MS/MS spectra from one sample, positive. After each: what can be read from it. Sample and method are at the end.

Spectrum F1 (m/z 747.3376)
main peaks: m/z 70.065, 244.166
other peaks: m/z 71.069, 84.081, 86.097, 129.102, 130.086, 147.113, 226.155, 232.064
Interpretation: Tentative composition C35H51N6O10S+. It comes off at 3.1 min.
Assigned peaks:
- m/z 70.065 C4H8N+
- m/z 84.081 C5H10N+
- m/z 129.102 C6H13N2O+
- m/z 130.086 C6H12NO2+
- m/z 147.113 C6H15N2O2+
- m/z 226.155 C11H20N3O2+
- m/z 232.064 C9H14NO4S+
- m/z 244.166 C11H22N3O3+

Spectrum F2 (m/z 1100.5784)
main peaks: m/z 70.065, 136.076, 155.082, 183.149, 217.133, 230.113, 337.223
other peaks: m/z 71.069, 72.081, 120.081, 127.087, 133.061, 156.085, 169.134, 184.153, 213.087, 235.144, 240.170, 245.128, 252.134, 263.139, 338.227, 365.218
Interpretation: Tentatively CCC(C)C(NC(=O)C1CCCN1C(=O)CNC(=O)C1CCCN1C(=O)C(Cc1ccccc1)NC(=O)C1CCCN1C(=O)C(Cc1ccc(O)cc1)NC(=O)C(N)C(C)C)C(=O)N1CCCC1C(=O)NC(CC(N)=O)C(=O)O or a related isomer (C55H77N11O13, [M+H]+). Likely class: Carboxylic acids and derivatives. It comes off at 3.1 min.
Possible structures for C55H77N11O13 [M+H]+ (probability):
- 0.56 CCC(C)C(NC(=O)C1CCCN1C(=O)CNC(=O)C1CCCN1C(=O)C(Cc1ccccc1)NC(=O)C1CCCN1C(=O)C(Cc1ccc(O)cc1)NC(=O)C(N)C(C)C)C(=O)N1CCCC1C(=O)NC(CC(N)=O)C(=O)O
- 0.44 other
Assigned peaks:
- m/z 70.065 C4H8N+
- m/z 72.081 C4H10N+
- m/z 120.081 C8H10N+
- m/z 127.087 C6H11N2O+
- m/z 136.076 C8H10NO+
- m/z 155.082 C7H11N2O2+
- m/z 183.149 C10H19N2O+
- m/z 213.087 C9H13N2O4+
- m/z 217.133 C13H17N2O+
- m/z 230.113 C9H16N3O4+
- m/z 235.144 C13H19N2O2+
- m/z 240.170 C12H22N3O2+
- m/z 245.128 C14H17N2O2+
- m/z 252.134 C12H18N3O3+
- m/z 263.139 C14H19N2O3+

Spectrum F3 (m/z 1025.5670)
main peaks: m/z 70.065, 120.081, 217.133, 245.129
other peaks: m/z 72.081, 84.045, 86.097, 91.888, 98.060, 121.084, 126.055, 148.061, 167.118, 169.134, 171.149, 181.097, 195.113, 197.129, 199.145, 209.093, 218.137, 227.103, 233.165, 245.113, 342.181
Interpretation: Tentative composition C50H77N10O13+. It comes off at 3.1 min.
Assigned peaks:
- m/z 70.065 C4H8N+
- m/z 72.081 C4H10N+
- m/z 84.045 C4H6NO+
- m/z 86.097 C5H12N+
- m/z 98.060 C5H8NO+
- m/z 120.081 C8H10N+
- m/z 126.055 C6H8NO2+
- m/z 148.061 C5H10NO4+
- m/z 169.134 C9H17N2O+
- m/z 195.113 C10H15N2O2+
- m/z 197.129 C10H17N2O2+
- m/z 209.093 C10H13N2O3+
- m/z 217.133 C13H17N2O+
- m/z 245.113 C10H17N2O5+
- m/z 245.129 C14H17N2O2+
- m/z 342.181 C19H24N3O3+

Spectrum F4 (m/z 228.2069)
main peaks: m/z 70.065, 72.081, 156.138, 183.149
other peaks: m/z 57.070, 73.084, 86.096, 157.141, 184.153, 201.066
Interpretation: Tentative composition C12H26N3O+. It comes off at 3.2 min.
Assigned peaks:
- m/z 70.065 C4H8N+
- m/z 72.081 C4H10N+
- m/z 86.096 C5H12N+
- m/z 156.138 C9H18NO+ loss of C3H8N2
- m/z 183.149 C10H19N2O+ loss of C2H7N

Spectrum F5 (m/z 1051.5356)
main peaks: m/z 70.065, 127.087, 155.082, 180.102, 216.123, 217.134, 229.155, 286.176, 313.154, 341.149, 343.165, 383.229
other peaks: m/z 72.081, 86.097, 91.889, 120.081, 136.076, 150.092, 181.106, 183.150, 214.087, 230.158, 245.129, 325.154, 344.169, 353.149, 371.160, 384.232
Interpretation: Ion C52H75N8O15+, likely [M+H]+ of C52H74N8O15; structure open. Likely class: Carboxylic acids and derivatives. It comes off at 3.2 min.
Assigned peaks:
- m/z 70.065 C4H8N+
- m/z 72.081 C4H10N+
- m/z 86.097 C5H12N+
- m/z 120.081 C8H10N+
- m/z 127.087 C6H11N2O+
- m/z 136.076 C8H10NO+
- m/z 150.092 C9H12NO+
- m/z 155.082 C7H11N2O2+
- m/z 180.102 C10H14NO2+
- m/z 183.150 C10H19N2O+
- m/z 214.087 C13H12NO2+
- m/z 216.123 C10H18NO4+
- m/z 217.134 C13H17N2O+
- m/z 229.155 C11H21N2O3+
- m/z 245.129 C14H17N2O2+
- m/z 286.176 C13H24N3O4+
- m/z 313.154 C18H21N2O3+
- m/z 325.154 C19H21N2O3+
- m/z 341.149 C19H21N2O4+
- m/z 343.165 C19H23N2O4+
- m/z 353.149 C20H21N2O4+
- m/z 371.160 C20H23N2O5+

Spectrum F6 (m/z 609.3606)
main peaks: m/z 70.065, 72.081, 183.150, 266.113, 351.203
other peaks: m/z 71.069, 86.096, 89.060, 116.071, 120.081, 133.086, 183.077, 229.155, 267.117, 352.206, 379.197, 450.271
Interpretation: Tentative composition C29H49N6O8+. It comes off at 3.2 min.
Assigned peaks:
- m/z 70.065 C4H8N+
- m/z 72.081 C4H10N+
- m/z 86.096 C5H12N+
- m/z 116.071 C5H10NO2+
- m/z 120.081 C8H10N+
- m/z 183.150 C10H19N2O+
- m/z 229.155 C11H21N2O3+
- m/z 266.113 C12H16N3O4+
- m/z 379.197 C18H27N4O5+

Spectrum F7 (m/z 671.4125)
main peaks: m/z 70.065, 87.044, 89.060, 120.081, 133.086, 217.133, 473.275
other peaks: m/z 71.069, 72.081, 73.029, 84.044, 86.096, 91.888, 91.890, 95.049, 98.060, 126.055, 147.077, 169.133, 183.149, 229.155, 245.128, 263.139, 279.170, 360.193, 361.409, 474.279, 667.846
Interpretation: Tentative composition C35H55N6O7+. This scan alone may not settle the call. It comes off at 3.3 min.
Possible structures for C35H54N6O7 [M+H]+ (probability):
- 0.32 CC(C)CC(NC(=O)C(Cc1ccccc1)NC(=O)C1CCCN1C(=O)C1CCCN1C(=O)C(NC(=O)C(N)C(C)C)C(C)C)C(=O)O
- 0.68 other
Assigned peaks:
- m/z 70.065 C4H8N+
- m/z 72.081 C4H10N+
- m/z 73.029 C3H5O2+
- m/z 84.044 C4H6NO+
- m/z 86.096 C5H12N+
- m/z 87.044 C4H7O2+
- m/z 95.049 C6H7O+
- m/z 98.060 C5H8NO+
- m/z 120.081 C8H10N+
- m/z 126.055 C6H8NO2+
- m/z 147.077 C5H11N2O3+
- m/z 169.133 C9H17N2O+
- m/z 183.149 C10H19N2O+
- m/z 217.133 C13H17N2O+
- m/z 229.155 C11H21N2O3+
- m/z 245.128 C14H17N2O2+
- m/z 279.170 C15H23N2O3+
- m/z 473.275 C25H37N4O5+

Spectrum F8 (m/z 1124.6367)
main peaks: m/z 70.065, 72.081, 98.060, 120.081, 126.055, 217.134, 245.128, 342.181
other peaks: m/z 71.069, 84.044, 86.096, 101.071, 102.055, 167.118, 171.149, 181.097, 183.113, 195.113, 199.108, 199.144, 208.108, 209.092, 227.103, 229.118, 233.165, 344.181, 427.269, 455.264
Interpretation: Low-mass fragments fit 171.149 C9H19N2O+, 167.118 C9H15N2O+, 126.055 C6H8NO2+, 120.081 C8H10N+, 102.055 C4H8NO2+, 101.071 C4H9N2O+, 98.060 C5H8NO+, 86.096 C5H12N+, 84.044 C4H6NO+, 72.081 C4H10N+, 70.065 C4H8N+. It comes off at 3.3 min.

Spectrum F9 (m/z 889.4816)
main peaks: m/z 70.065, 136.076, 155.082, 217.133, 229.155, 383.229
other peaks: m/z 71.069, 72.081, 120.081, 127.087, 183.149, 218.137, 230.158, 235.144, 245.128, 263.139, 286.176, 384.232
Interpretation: Tentatively CCC(C)C(NC(=O)C1CCCN1C(=O)CNC(=O)C1CCCN1C(=O)C(Cc1ccccc1)NC(=O)C1CCCN1C(=O)C(Cc1ccc(O)cc1)NC(=O)C(N)C(C)C)C(=O)O or a related isomer (C46H64N8O10, [M+H]+). Likely class: Carboxylic acids and derivatives. It comes off at 3.3 min.
Possible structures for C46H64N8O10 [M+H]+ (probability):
- 0.23 CCC(C)C(NC(=O)C1CCCN1C(=O)CNC(=O)C1CCCN1C(=O)C(Cc1ccccc1)NC(=O)C1CCCN1C(=O)C(Cc1ccc(O)cc1)NC(=O)C(N)C(C)C)C(=O)O
- 0.03 CCC(C)C(NC(=O)C1CCCN1C(=O)CNC(=O)C1CCCN1C(=O)C(Cc1ccccc1)NC(=O)C1CCCN1C(=O)C(NC(=O)C(N)Cc1ccc(O)cc1)C(C)C)C(=O)O (in silico)
- 0.74 other
Assigned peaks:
- m/z 70.065 C4H8N+
- m/z 72.081 C4H10N+
- m/z 120.081 C8H10N+
- m/z 127.087 C6H11N2O+
- m/z 136.076 C8H10NO+
- m/z 155.082 C7H11N2O2+
- m/z 183.149 C10H19N2O+
- m/z 217.133 C13H17N2O+
- m/z 229.155 C11H21N2O3+
- m/z 235.144 C13H19N2O2+
- m/z 245.128 C14H17N2O2+
- m/z 263.139 C14H19N2O3+
- m/z 286.176 C13H24N3O4+

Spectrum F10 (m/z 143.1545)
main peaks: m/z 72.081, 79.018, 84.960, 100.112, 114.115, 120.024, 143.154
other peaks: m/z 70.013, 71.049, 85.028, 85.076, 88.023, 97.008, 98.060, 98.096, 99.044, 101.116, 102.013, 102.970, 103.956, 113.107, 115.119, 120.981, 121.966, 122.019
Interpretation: Ion C8H19N2+, likely [M+H]+ of C8H18N2; structure open. It comes off at 3.3 min.
Assigned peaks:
- m/z 72.081 C4H10N+ loss of C4H9N
- m/z 85.076 C4H9N2+ loss of C4H10
- m/z 100.112 C6H14N+ loss of C2H5N
- m/z 143.154 C8H19N2+ (precursor)

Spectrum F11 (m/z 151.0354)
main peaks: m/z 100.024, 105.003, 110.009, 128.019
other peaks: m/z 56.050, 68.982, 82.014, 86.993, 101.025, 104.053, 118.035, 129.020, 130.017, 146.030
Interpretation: Reads as magnesium adduct ion (MgC5H7N2O2+). It comes off at 3.3 min.

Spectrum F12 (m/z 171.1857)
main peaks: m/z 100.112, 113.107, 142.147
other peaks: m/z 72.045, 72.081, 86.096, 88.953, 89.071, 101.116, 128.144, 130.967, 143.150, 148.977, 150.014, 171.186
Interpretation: Ion C10H23N2+, likely [M+H]+ of C10H22N2; structure open. It comes off at 3.3 min.
Possible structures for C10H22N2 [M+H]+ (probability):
- 0.17 N,N,N',N'-tetraethylethene-1,2-diamine, CCN(C=CN(CC)CC)CC
- 0.83 other
Assigned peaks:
- m/z 72.081 C4H10N+ loss of C6H13N
- m/z 86.096 C5H12N+ loss of C5H11N
- m/z 100.112 C6H14N+ loss of C4H9N
- m/z 113.107 C6H13N2+ loss of C4H10
- m/z 171.186 C10H23N2+ (precursor)

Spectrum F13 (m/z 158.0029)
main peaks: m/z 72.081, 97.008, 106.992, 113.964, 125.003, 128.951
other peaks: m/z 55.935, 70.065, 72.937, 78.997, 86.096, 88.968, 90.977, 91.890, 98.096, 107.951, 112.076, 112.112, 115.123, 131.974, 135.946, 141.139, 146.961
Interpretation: No annotation. It comes off at 3.4 min.

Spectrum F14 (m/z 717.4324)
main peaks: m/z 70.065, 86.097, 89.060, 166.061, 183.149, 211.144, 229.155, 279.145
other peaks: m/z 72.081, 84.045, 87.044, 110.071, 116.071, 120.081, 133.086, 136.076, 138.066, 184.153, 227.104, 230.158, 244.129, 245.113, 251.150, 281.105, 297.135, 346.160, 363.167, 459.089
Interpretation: Low-mass fragments fit 133.086 C6H13O3+, 120.081 C8H10N+, 116.071 C5H10NO2+, 110.071 C5H8N3+, 89.060 C4H9O2+, 87.044 C4H7O2+, 86.097 C5H12N+, 72.081 C4H10N+, 70.065 C4H8N+. It comes off at 3.4 min.

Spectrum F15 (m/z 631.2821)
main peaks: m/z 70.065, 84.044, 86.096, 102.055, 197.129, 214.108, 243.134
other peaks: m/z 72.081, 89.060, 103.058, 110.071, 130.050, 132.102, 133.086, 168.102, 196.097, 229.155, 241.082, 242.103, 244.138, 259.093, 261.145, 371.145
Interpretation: Ion C27H43N4O13+, likely [M+H]+ of C27H42N4O13; structure open. Likely class: Carboxylic acids and derivatives. This scan alone may not settle the call. It comes off at 3.4 min.
Assigned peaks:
- m/z 70.065 C4H8N+
- m/z 72.081 C4H10N+
- m/z 84.044 C4H6NO+
- m/z 86.096 C5H12N+
- m/z 89.060 C4H9O2+
- m/z 102.055 C4H8NO2+
- m/z 110.071 C5H8N3+
- m/z 130.050 C5H8NO3+
- m/z 132.102 C6H14NO2+
- m/z 133.086 C6H13O3+
- m/z 168.102 C9H14NO2+
- m/z 196.097 C10H14NO3+
- m/z 197.129 C10H17N2O2+
- m/z 214.108 C10H16NO4+
- m/z 229.155 C11H21N2O3+
- m/z 241.082 C10H13N2O5+
- m/z 242.103 C11H16NO5+
- m/z 243.134 C11H19N2O4+
- m/z 259.093 C10H15N2O6+
- m/z 371.145 C16H23N2O8+

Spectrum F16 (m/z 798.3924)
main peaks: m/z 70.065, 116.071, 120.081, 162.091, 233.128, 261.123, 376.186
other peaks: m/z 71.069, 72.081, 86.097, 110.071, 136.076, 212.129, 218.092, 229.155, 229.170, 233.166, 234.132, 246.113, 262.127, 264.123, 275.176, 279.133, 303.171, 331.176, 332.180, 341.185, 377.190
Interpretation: Tentative composition C40H56N5O12+. It comes off at 3.4 min.
Assigned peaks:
- m/z 70.065 C4H8N+
- m/z 72.081 C4H10N+
- m/z 86.097 C5H12N+
- m/z 110.071 C5H8N3+
- m/z 116.071 C5H10NO2+
- m/z 120.081 C8H10N+
- m/z 136.076 C8H10NO+
- m/z 162.091 C10H12NO+
- m/z 212.129 C11H18NO3+
- m/z 218.092 C11H12N3O2+
- m/z 229.155 C11H21N2O3+
- m/z 233.128 C13H17N2O2+
- m/z 246.113 C14H16NO3+
- m/z 261.123 C14H17N2O3+
- m/z 264.123 C14H18NO4+
- m/z 275.176 C16H23N2O2+
- m/z 279.133 C14H19N2O4+
- m/z 303.171 C17H23N2O3+
- m/z 376.186 C19H26N3O5+

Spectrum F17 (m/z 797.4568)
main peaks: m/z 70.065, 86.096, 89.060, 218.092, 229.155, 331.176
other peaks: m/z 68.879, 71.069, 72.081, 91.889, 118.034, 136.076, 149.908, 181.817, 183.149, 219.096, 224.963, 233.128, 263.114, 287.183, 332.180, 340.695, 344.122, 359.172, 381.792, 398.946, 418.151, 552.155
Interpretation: Low-mass fragments fit 136.076 C8H10NO+, 89.060 C4H9O2+, 86.096 C5H12N+, 72.081 C4H10N+, 70.065 C4H8N+. It comes off at 3.5 min.

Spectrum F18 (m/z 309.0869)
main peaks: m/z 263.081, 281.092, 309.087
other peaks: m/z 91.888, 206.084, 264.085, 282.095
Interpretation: [M+H]+ of C17H12N2O4; best candidate, uncertain: Flazin, O=C(O)c1cc2c([nH]c3ccccc32)c(-c2ccc(CO)o2)n1. This scan alone may not settle the call. It comes off at 3.5 min.
Possible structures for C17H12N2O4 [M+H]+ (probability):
- 0.66 Flazin, O=C(O)c1cc2c([nH]c3ccccc32)c(-c2ccc(CO)o2)n1
- 0.04 O=C(O)c1ccc2c(=O)n3c(c(O)c2n1)-c1ccccc1CC3
- 0.30 other
Assigned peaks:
- m/z 263.081 C16H11N2O2+ loss of CH2O2
- m/z 281.092 C16H13N2O3+ loss of CO
- m/z 309.087 C17H13N2O4+ (precursor)

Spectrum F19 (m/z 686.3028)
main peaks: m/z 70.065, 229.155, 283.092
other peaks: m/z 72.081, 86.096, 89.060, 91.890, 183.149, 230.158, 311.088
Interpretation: Low-mass fragments fit 89.060 C4H9O2+, 86.096 C5H12N+, 70.065 C4H8N+. It comes off at 3.5 min.

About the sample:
Species: Lactobacillus gasseri
Mass spectrometer: Q Exactive
Preparation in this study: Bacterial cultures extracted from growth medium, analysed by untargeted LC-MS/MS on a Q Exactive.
Sample metadata: strain: G000014425 | Lactobacillus gasseri MV-22; material: bacterial culture; treatment: no bile acids (control); time: 0 h
Title: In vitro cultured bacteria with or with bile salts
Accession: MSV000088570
